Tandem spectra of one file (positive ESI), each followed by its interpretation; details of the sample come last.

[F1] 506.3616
506.364 <999>[C26H53NO6P+ (precursor)] 104.108 <339>[C5H14NO+] 184.076 <265> 125.001 <126>[C2H6O4P+] 181.030 <98> 240.099 <81>[C8H19NO5P+] 503.332 <73> 504.338 <64> 491.316 <50> 339.295 <48> 206.119 <35>[C12H16NO2+] 221.874 <33> 275.112 <32> 366.193 <31> 86.096 <30>[C5H12N+] 410.771 <30> 277.227 <28> 361.229 <28> 504.409 <28> 182.033 <26> 261.184 <26>[C17H25O2+] 119.089 <25> 278.222 <25> 492.381 <25> 295.231 <24>[C18H31O3+] 178.137 <24> 413.169 <24> 164.113 <23>
Annotation: Tentatively the lipid LPC O-18:2 (C26H52NO6P, [M+H]+). RT 482 s.

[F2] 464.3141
464.316 <999>[C23H47NO6P+ (precursor)] 292.302 <248>[C20H38N+ loss of C3H9O6P] 310.309 <62>[C20H40NO+ loss of C3H7O5P] 293.308 <57> 446.309 <49>[C23H45NO5P+ loss of H2O] 173.022 <48>[C3H10O6P+] 142.026 <47>[C2H9NO4P+] 461.315 <29> 327.287 <29> 155.012 <27> 425.300 <26> 462.350 <26> 292.256 <25> 390.289 <25> 450.304 <22>[C22H45NO6P+ loss of CH2] 333.279 <21>[C22H37O2+ loss of CH10NO4P] 311.312 <21> 82.067 <19>[C5H8N+] 455.937 <19> 447.315 <18> 462.288 <18> 277.218 <17> 97.104 <17> 318.151 <17> 233.155 <16>[C15H21O2+] 423.278 <16> 198.053 <15>[C5H13NO5P+] 447.346 <15>
Annotation: Tentatively the lipid LPE O-18:2 (C23H46NO6P, [M+H]+). RT 480 s.

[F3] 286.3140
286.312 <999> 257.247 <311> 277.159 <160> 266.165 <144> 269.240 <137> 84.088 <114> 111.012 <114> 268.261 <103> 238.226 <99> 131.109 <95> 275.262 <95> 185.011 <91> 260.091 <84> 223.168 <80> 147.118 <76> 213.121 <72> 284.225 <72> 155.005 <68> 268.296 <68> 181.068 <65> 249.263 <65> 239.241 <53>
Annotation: Best ion formula, uncertain: C18H40NO+. A better scan would help confirm this. RT 487 s.

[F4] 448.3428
448.343 <999>[C27H46NO4+ (precursor)] 99.081 <83>[C6H11O+] 137.137 <70> 85.029 <57>[C4H5O2+] 139.113 <54>[C9H15O+] 144.099 <54> 335.239 <51>[C24H31O+ loss of C3H15NO3] 109.102 <50>[C8H13+] 249.170 <49> 315.233 <47>[C21H31O2+ loss of C6H15NO2] 189.127 <40>[C13H17O+] 229.970 <39> 221.132 <36>[C17H17+] 332.235 <36> 423.327 <36> 132.093 <35> 412.296 <35> 400.360 <34> 308.671 <32> 406.214 <32> 411.259 <32> 432.302 <32> 85.065 <31>[C5H9O+] 129.071 <31>[C10H9+] 171.083 <31>[C12H11O+] 405.184 <31> 259.075 <30> 293.197 <30>
Annotation: Best ion formula, uncertain: C27H46NO4+. A better scan would help confirm this. RT 469 s.

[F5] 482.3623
482.361 <999>[C24H53NO6P+ (precursor)] 480.344 <924> 184.075 <443> 104.108 <409>[C5H14NO+] 313.277 <226>[C19H37O3+ loss of C5H16NO3P] 125.002 <222>[C2H6O4P+] 339.292 <220>[C21H39O3+ loss of C3H14NO3P] 240.104 <118> 86.096 <101>[C5H12N+] 181.029 <99> 340.294 <75> 185.082 <36> 97.101 <34> 449.265 <22> 462.301 <22> 166.069 <22> 119.086 <20> 419.257 <19> 480.241 <18> 123.114 <17> 127.005 <16> 443.341 <16> 107.087 <16> 105.111 <15> 159.080 <15> 283.185 <15> 463.348 <15> 408.372 <14>
Annotation: Likely the lipid LPC O-16:0 (C24H52NO6P, [M+H]+). RT 466 s.

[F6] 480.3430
480.345 <999>[C24H51NO6P+ (precursor)] 104.108 <331>[C5H14NO+] 184.075 <286> 339.290 <218>[C21H39O3+ loss of C3H12NO3P] 181.028 <78> 462.300 <67> 86.095 <57> 125.003 <54> 313.273 <46>[C19H37O3+ loss of C5H14NO3P] 240.103 <44> 166.065 <39> 443.361 <31> 340.285 <30>[C20H38NO3+ loss of C4H13O3P] 463.312 <29> 308.301 <27> 105.107 <23> 477.383 <21> 249.187 <21>[C16H25O2+] 209.121 <20> 310.304 <20> 478.249 <20> 477.314 <20> 436.181 <19> 183.933 <18> 321.245 <18> 478.376 <18> 95.086 <18>[C7H11+] 121.107 <18>
Annotation: Ion C24H51NO6P+, likely [M+H]+ of C24H50NO6P; structure open. RT 470 s.

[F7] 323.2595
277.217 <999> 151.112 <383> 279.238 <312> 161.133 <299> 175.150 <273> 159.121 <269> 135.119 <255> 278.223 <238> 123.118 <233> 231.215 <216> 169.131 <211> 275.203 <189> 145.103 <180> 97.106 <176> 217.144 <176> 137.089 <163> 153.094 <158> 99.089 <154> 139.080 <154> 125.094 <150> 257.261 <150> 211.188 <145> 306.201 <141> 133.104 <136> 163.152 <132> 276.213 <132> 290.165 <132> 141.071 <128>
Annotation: Best ion formula, uncertain: C20H35O3+. RT 472 s.

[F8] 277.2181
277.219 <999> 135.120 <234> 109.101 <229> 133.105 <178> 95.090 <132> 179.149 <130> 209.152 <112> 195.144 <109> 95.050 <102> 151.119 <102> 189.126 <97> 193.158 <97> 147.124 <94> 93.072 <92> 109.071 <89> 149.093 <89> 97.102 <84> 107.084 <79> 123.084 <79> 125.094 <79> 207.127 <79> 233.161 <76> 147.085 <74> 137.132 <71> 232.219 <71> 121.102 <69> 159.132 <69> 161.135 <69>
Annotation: Best ion formula, uncertain: C18H29O2+. RT 474 s.

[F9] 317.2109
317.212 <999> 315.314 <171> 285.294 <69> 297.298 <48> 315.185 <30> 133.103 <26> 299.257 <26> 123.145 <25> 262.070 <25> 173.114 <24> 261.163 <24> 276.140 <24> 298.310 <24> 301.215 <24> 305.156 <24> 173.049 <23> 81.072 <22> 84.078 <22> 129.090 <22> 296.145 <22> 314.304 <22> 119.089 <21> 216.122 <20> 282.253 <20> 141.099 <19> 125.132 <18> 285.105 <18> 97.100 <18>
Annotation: Best ion formula, uncertain: C20H29O3+. A better scan would help confirm this. RT 470 s.

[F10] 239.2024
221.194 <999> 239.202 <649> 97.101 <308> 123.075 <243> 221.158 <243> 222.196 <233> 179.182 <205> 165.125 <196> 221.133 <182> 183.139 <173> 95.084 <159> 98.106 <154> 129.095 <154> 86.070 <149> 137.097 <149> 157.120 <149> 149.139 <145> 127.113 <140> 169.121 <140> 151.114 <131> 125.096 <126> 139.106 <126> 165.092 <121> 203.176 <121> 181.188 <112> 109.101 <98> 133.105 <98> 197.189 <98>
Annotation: Best ion formula, uncertain: C15H27O2+. RT 489 s.

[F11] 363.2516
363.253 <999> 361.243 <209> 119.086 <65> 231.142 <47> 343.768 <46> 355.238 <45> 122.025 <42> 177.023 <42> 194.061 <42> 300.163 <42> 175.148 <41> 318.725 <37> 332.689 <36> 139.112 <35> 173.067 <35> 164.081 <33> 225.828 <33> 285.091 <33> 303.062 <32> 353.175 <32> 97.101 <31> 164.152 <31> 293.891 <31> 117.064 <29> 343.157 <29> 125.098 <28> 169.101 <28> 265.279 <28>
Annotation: Best ion formula, uncertain: C20H36NaO4+. A better scan would help confirm this. RT 472 s.

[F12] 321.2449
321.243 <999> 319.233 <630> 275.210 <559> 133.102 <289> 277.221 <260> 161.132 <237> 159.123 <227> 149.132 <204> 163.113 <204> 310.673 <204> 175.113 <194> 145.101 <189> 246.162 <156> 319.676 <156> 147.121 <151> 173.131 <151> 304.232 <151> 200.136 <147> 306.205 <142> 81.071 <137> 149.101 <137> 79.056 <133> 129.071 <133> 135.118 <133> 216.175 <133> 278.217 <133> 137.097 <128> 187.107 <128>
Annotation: Best ion formula, uncertain: C20H33O3+. A better scan would help confirm this. RT 463 s.

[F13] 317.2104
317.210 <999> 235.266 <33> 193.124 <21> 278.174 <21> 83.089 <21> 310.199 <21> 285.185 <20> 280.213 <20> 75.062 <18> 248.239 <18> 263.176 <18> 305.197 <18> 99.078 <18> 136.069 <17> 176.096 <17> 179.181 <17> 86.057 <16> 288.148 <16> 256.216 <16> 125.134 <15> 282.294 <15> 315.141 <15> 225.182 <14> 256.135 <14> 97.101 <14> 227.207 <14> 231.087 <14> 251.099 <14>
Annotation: Best ion formula, uncertain: C20H29O3+. A better scan would help confirm this. RT 491 s.

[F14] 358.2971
323.262 <999>[C20H35O3+ loss of H2O + NH3] 217.146 <592>[C11H21O4+ loss of C9H19N] 277.216 <506>[C18H29O2+ loss of C2H11NO2] 125.098 <340>[C8H13O+] 153.093 <318>[C9H13O2+] 305.247 <241>[C20H33O2+ loss of 2 H2O + NH3] 99.080 <206>[C6H11O+] 324.267 <192> 151.114 <170>[C10H15O+] 199.135 <166>[C11H19O3+ loss of C9H21NO] 241.179 <141>[C14H25O3+ loss of C6H15NO] 195.142 <133> 135.083 <124>[C9H11O+] 218.151 <115> 165.132 <97> 97.099 <95> 146.098 <95> 306.249 <93> 81.072 <88>[C6H9+] 341.259 <88> 185.113 <80> 266.849 <80> 302.740 <80> 239.212 <77> 179.144 <73>[C12H19O+ loss of C8H21NO3] 295.236 <73> 356.215 <73> 143.087 <66>[C11H11+]
Annotation: Ion C20H40NO4+, likely [M+NH4]+ of C20H36O4; structure open. RT 476 s.

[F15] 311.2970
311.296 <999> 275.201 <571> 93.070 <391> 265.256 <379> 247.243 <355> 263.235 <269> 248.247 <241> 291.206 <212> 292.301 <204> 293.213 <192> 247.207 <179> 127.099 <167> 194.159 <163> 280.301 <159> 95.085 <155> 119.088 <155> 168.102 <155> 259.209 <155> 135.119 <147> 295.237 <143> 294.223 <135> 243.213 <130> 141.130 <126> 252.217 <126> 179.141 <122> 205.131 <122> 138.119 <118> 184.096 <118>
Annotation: Best ion formula, uncertain: C20H39O2+. A better scan would help confirm this. RT 481 s.

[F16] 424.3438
424.343 <999>[C25H46NO4+ (precursor)] 85.028 <140>[C4H5O2+] 144.103 <45>[C7H14NO2+] 97.102 <31>[C7H13+] 263.240 <27>[C18H31O+ loss of C7H15NO3] 335.188 <21> 147.118 <18>[C11H15+] 95.087 <17>[C7H11+] 119.084 <16> 157.049 <15> 422.355 <15> 161.135 <13>[C12H17+] 279.236 <13>[C18H31O2+ loss of C7H15NO2] 397.102 <13> 404.277 <13> 268.172 <13> 319.275 <12> 353.203 <12> 125.063 <12> 139.115 <12> 177.161 <12> 296.237 <12> 185.120 <12>[C10H17O3+] 129.079 <11> 148.125 <11> 173.135 <11>[C13H17+] 203.178 <11>[C15H23+] 205.192 <11>
Annotation: Best ion formula, uncertain: C25H46NO4+. RT 465 s.

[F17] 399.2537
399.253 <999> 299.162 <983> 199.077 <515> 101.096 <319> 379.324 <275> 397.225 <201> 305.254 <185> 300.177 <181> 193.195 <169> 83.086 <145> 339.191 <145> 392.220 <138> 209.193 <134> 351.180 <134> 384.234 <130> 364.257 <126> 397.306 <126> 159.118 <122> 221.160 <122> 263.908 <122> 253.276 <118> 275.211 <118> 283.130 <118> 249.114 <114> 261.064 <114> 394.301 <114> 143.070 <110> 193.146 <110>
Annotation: Tentatively Tri(butoxyethyl)phosphate, CCCCOCCOP(=O)(OCCOCCCC)OCCOCCCC (C18H39O7P, [M+H]+). RT 475 s.

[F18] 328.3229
310.314 <999>[C20H40NO+ loss of H2O] 311.316 <232> 280.300 <170>[C19H38N+ loss of CH4O2] 292.298 <95> 81.069 <82>[C6H9+] 239.236 <59>[C16H31O+ loss of C4H11NO] 97.099 <56> 107.087 <55>[C8H11+] 95.083 <51> 286.317 <47> 281.303 <45> 312.907 <45> 312.277 <43> 93.070 <42>[C7H9+] 253.128 <42> 270.199 <40> 76.039 <39> 219.217 <38> 199.182 <37> 207.074 <37> 247.247 <37> 80.059 <35> 264.210 <35> 294.316 <33> 318.158 <33> 85.084 <32> 153.092 <32> 167.105 <32>
Annotation: Ion C20H42NO2+, likely [M+H]+ of C20H41NO2; structure open. RT 478 s.

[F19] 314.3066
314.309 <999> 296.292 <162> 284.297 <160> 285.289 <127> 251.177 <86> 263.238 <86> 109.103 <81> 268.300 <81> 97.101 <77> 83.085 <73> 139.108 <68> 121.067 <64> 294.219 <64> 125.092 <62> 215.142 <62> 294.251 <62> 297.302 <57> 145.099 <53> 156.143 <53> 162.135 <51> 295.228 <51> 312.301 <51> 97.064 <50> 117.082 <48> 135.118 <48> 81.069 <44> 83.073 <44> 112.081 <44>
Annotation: Best ion formula, uncertain: C19H40NO2+. RT 471 s.

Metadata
Sample origin: Mus musculus
Mass spectrometer: maXis
Preparation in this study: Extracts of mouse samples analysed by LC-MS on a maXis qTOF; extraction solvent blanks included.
Genotype: Cd8a knockout
Model: MUP-uPA
Data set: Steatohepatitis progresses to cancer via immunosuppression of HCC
